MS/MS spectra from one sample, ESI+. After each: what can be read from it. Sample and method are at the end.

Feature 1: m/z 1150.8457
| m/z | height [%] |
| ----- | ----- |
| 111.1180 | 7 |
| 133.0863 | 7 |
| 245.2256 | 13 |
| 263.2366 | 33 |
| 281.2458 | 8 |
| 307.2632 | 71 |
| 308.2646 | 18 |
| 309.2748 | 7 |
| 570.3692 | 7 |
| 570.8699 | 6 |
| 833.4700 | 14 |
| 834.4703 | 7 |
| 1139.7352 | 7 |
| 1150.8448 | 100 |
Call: Formula: undetermined. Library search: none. Retention 705 s.

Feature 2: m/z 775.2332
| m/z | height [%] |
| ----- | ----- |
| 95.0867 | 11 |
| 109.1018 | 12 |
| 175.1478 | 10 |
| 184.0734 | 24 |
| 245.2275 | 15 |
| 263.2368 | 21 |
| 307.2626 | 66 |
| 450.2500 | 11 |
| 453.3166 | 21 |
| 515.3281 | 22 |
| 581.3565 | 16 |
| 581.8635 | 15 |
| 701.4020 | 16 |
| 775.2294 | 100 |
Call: Low-mass fragments fit 109.1018 C8H13+. Formula: undetermined. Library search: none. Retention 710 s.

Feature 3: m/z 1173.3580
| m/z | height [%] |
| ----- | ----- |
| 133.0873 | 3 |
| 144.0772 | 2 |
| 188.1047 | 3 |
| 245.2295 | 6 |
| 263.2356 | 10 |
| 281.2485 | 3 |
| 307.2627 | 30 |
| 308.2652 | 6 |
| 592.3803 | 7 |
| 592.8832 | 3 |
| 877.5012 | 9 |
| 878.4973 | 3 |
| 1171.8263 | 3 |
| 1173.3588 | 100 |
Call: Formula: undetermined. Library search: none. Retention 721 s.

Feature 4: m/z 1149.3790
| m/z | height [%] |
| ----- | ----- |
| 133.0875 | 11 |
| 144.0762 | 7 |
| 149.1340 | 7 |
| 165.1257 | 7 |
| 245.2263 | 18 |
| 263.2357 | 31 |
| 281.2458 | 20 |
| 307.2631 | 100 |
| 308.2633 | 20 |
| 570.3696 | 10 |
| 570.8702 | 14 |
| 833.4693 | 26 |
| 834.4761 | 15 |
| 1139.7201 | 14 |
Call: Low-mass fragments fit 144.0762 C5H10N3O2+. Formula: undetermined. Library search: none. Retention 727 s.

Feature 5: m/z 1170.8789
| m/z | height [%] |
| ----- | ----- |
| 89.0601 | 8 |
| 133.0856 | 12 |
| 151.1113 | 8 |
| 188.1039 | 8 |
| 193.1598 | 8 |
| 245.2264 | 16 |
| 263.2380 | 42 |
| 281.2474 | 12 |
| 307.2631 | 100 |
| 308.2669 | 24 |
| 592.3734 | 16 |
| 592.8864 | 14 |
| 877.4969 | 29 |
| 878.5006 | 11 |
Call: Low-mass fragments fit 89.0601 C4H9O2+. Formula: undetermined. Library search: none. Retention 729 s.

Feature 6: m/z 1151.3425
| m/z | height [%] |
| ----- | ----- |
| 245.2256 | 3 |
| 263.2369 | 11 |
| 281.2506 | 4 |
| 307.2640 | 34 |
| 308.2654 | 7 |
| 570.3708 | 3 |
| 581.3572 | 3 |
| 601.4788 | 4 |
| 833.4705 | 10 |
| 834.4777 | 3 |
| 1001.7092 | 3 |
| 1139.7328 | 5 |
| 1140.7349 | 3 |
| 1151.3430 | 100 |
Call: Formula: undetermined. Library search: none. Retention 738 s.

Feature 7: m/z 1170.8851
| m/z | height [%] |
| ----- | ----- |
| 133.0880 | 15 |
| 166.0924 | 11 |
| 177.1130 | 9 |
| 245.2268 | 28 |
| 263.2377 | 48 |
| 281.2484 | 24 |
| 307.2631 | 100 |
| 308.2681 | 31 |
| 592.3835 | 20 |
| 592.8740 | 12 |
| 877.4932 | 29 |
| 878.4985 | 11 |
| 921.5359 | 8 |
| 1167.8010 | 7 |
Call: Formula: undetermined. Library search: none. Retention 763 s.

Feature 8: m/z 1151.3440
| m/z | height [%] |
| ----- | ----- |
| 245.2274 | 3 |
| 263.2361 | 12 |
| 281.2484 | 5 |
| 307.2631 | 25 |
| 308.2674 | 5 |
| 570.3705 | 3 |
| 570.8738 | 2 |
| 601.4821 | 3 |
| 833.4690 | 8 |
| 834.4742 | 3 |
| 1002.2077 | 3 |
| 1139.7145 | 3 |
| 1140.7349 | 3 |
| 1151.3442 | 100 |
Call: Formula: undetermined. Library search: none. Retention 769 s.

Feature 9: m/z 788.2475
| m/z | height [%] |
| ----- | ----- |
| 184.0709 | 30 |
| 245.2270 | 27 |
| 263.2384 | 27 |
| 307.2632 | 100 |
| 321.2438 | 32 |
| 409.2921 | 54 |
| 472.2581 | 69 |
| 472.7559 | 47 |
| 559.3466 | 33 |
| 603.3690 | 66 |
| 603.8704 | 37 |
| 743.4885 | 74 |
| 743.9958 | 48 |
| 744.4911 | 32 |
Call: Formula: undetermined. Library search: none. Retention 782 s.

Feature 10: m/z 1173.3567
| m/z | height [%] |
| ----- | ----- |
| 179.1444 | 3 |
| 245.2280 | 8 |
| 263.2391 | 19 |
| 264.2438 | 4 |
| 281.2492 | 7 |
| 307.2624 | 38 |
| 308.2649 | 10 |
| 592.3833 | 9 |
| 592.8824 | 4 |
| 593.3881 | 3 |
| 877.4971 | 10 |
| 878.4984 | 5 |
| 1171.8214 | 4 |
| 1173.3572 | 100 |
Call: Formula: undetermined. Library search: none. Retention 784 s.

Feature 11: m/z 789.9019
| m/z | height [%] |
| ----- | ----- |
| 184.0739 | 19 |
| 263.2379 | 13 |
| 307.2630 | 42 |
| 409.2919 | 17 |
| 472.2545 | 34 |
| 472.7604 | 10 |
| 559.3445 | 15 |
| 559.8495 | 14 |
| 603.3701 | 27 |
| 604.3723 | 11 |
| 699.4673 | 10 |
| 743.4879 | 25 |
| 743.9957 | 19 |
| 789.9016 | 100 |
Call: Formula: undetermined. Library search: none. Retention 784 s.

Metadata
Instrument: maXis
Sample: method: no injection blank; run type: blank
Title: GFOP - Food - Plate15 grain
